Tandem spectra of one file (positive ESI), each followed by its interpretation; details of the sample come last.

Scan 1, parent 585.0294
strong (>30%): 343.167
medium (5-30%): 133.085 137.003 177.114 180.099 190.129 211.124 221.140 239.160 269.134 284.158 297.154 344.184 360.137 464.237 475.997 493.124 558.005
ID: Not annotated. It comes off at 225 s.

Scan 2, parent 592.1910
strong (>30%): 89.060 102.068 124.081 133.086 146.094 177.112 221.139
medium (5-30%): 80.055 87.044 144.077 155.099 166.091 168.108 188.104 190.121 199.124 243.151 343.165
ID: Low-mass fragments fit 89.060 C4H9O2+, 87.044 C4H7O2+. Often a marker: 89.060 (polyethylene glycol unit); isomers are possible. It comes off at 254 s.

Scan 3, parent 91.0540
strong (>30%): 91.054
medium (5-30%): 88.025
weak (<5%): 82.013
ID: Tentative composition C7H7+. May be an in-source fragment. It comes off at 161 s.

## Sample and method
Species: Homo sapiens
Acquired on: impact
Method: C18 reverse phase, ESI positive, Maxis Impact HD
Extract: ethanol-water (9:1)
Time: day 2
Material: feces
Clinical group: healthy
Study: Malawi Legume Study
